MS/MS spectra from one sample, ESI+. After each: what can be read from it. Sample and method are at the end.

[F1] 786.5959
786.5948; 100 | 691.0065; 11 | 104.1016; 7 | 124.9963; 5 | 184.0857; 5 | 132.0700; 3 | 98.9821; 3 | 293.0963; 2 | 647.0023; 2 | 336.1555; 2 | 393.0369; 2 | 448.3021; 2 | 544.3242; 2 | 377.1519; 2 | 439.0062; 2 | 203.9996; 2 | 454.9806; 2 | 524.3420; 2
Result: Ion formula probably C44H85NO8P+. RT = 8.2 min

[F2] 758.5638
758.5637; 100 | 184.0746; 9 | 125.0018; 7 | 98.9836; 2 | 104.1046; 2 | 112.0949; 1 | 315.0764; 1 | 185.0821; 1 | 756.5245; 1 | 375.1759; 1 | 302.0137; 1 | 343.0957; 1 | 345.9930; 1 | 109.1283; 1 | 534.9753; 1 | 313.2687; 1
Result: Ion C42H81NO8P+, likely [M+H]+ of C42H80NO8P; structure open. Likely class: Glycerophospholipids. Estimated probability 0.91. RT = 8.3 min.
Fragment ions: 758.5637 C42H81NO8P+ (precursor); 185.0821 C12H11NO+•; 184.0746 C12H10NO+; 98.9836 H4O4P+

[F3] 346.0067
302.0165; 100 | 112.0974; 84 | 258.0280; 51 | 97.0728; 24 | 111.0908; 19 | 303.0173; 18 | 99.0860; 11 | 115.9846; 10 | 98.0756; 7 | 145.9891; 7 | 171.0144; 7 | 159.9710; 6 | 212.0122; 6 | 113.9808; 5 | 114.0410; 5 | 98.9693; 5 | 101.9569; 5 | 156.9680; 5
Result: Neutral losses: CO2 to 302.0165. Low-mass fragments fit 111.0908 C6H11N2+. RT = 8.4 min

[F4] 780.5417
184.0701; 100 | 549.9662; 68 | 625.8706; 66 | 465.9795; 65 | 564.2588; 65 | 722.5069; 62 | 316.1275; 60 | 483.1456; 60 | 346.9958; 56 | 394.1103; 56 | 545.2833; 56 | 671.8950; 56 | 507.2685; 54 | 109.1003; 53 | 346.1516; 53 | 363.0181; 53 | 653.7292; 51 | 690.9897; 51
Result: Ion formula probably C44H79NO8P+. This scan alone may not settle the call. RT = 8.4 min

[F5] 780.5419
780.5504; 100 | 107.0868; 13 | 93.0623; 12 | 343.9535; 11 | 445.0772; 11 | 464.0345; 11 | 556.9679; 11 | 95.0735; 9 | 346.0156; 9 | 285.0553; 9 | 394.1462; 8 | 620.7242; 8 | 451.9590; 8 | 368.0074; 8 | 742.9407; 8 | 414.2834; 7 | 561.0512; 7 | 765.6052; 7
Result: Ion formula probably C44H79NO8P+. This scan alone may not settle the call. RT = 8.5 min

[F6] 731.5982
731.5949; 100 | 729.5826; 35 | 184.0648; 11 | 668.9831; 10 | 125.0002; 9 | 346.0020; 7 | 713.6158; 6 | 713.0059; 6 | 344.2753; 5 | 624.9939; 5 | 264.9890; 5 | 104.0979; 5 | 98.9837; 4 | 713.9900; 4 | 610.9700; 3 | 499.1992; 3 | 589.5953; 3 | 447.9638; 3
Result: Tentative formulas, best first: C41H84N2O6P+ 0.14. RT = 8.6 min

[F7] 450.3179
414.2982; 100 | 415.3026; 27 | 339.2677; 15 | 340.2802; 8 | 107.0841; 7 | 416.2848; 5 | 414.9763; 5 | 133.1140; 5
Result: Tentatively glycodeoxycholic acid, CC(CCC(=O)NCC(=O)O)C1CCC2C3CCC4CC(O)CCC4(C)C3CC(O)C12C (C26H43NO5, [M+H]+). Likely class: Steroids and steroid derivatives. This scan alone may not settle the call. Estimated probability 0.53. RT = 8.6 min.
Fragment ions: 414.2982 C26H40NO3+ (2 H2O lost); 340.2802 C20H38NO3+; 339.2677 C24H35O+; 107.0841 C8H11+
Candidates for C26H43NO5 [M+H]+, with the chance of each: glycodeoxycholic acid, CC(CCC(=O)NCC(=O)O)C1CCC2C3CCC4CC(O)CCC4(C)C3CC(O)C12C 53%; Glycohyodeoxycholic acid, CC(CCC(=O)NCC(=O)O)C1CCC2C3CC(O)C4CC(O)CCC4(C)C3CCC12C 6%; none of these 41%

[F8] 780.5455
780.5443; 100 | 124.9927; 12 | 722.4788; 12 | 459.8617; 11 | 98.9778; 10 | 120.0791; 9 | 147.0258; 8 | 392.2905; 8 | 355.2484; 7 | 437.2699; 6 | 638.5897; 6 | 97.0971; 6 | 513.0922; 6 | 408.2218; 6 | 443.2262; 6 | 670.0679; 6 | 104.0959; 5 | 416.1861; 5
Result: Ion formula probably C42H80NNaO8P+. RT = 8.7 min

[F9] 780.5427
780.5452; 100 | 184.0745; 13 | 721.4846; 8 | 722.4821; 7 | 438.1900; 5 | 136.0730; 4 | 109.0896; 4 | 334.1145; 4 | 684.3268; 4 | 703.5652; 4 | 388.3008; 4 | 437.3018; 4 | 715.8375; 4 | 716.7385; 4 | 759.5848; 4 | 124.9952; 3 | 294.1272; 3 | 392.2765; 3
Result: Ion formula probably C44H79NO8P+. This scan alone may not settle the call. RT = 8.7 min

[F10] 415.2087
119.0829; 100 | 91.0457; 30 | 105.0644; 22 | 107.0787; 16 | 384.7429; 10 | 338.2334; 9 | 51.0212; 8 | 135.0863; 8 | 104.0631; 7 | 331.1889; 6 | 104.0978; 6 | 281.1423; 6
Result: Ion formula probably C24H31O6+. This scan alone may not settle the call. Much of the strong signal is not assigned to this ion. RT = 8.9 min

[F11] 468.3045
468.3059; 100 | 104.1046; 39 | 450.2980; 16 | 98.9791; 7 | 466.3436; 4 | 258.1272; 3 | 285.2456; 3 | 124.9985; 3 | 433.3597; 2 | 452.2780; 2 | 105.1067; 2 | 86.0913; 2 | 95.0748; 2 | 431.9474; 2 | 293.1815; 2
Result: Ion formula probably C22H47NO7P+. This scan alone may not settle the call. RT = 9.1 min

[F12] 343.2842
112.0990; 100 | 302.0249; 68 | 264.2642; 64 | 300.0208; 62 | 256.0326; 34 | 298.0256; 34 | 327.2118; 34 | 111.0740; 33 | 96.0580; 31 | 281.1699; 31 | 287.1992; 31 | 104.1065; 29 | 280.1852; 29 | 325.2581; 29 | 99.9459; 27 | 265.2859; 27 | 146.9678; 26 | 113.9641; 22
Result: Low-mass fragments fit 104.1065 C5H14NO+. Commonly read as 104.1065 (choline), though other structures fit. RT = 9.2 min

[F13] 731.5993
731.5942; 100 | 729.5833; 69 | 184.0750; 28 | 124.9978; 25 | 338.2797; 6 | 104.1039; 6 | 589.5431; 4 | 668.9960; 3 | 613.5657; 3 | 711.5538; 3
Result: Tentative formulas, best first: C41H84N2O6P+ 0.63. Top candidate: [M+H]+ of C41H83N2O6P. Assuming C41H84N2O6P+: fragments: 338.2797 C17H41NO3P+, 184.0750 C12H10NO+, 124.9978 C4HN2O3+. RT = 9.2 min

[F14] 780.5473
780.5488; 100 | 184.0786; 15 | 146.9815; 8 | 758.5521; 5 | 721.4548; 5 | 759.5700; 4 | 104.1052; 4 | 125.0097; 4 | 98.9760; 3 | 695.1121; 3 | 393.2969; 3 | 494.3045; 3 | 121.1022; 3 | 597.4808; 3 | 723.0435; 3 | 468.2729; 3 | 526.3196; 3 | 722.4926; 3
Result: Ion formula probably C42H80NNaO8P+. RT = 9.3 min

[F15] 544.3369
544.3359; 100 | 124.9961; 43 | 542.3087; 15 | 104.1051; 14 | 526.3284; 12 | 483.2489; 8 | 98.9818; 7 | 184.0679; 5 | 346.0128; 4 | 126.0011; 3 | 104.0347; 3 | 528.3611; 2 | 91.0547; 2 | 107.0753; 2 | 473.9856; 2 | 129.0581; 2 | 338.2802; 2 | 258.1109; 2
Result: Ion C28H51NO7P+, likely [M+H]+ of C28H50NO7P; structure open. RT = 9.3 min

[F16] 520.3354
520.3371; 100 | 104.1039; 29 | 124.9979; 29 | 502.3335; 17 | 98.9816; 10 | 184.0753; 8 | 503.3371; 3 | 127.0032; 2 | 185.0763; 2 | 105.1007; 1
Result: The ion is C26H51NO7P+. RT = 9.4 min

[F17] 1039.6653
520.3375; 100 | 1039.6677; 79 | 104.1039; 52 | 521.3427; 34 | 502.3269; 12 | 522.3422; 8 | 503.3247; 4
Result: Ion formula probably C52H101N2O14P2+. This ion alone may not settle the call. Much of the strong signal is not assigned to this ion. RT = 9.5 min

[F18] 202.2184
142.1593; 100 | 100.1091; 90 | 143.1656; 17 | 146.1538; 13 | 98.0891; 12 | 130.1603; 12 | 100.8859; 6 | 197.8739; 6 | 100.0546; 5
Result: Low-mass fragments fit 142.1593 C9H20N+. RT = 9.5 min

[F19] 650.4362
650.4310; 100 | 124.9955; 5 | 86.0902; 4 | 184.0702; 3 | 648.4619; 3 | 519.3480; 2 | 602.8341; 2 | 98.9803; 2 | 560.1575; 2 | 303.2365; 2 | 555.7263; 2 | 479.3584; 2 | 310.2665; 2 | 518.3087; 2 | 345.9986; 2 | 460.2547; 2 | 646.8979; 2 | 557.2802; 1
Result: Ion formula probably C33H65NO9P+. This scan alone may not settle the call. RT = 9.6 min

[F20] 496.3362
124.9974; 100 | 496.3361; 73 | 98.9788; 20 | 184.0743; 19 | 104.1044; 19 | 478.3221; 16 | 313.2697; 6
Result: The ion is C24H51NO7P+. This scan alone may not settle the call. Much of the strong signal is not assigned to this ion. RT = 9.7 min

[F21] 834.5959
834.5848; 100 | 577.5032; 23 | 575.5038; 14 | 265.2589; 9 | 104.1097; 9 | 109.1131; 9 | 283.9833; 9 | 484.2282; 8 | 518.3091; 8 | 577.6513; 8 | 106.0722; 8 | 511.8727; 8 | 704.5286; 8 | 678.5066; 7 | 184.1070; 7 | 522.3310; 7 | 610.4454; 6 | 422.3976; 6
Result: Ion formula probably C48H85NO8P+. This scan alone may not settle the call. RT = 9.7 min

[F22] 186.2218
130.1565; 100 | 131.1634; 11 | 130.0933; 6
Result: Ion formula probably C12H28N+. This scan alone may not settle the call. Much of the strong signal is not assigned to this ion. RT = 9.8 min

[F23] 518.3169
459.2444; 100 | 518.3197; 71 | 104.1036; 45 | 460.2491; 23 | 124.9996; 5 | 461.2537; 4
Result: A weak lead: LPC 16:0, C24H50NO7P, [M+Na]+. Estimated probability 0.57. RT = 9.9 min.
Fragment ions: 518.3197 C24H50NNaO7P+ (precursor); 459.2444 C21H41NaO7P+ (C3H9N lost)

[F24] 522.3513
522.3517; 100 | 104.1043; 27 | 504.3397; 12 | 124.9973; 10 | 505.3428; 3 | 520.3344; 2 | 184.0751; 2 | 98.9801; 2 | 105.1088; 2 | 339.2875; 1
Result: The ion is C26H53NO7P+. RT = 9.9 min

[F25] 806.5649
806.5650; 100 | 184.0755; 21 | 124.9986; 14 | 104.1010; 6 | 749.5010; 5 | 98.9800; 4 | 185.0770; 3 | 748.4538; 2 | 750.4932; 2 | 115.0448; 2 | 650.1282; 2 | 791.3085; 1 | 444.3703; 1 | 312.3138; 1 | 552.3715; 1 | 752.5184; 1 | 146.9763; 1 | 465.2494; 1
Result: Likely the lipid PC 38:6 (C46H80NO8P, [M+H]+). Estimated probability 0.75. RT = 10.0 min.
Fragment ions: 806.5650 C46H81NO8P+ (precursor); 752.5184 C42H75NO8P+ (C4H6 lost); 749.5010 C42H72NO8P+•; 184.0755 C12H10NO+; 124.9986 C2H6O4P+

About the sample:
Organism or sample type: Homo sapiens
Acquired on: micrOTOF-Q II
Study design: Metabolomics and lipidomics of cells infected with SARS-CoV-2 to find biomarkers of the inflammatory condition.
Method: HPLC-MS, micrOTOF-Q II
Project: Study on the metabolomics and lipidomics approach of cells infected by SARS-CoV-2 virus (Brazil)
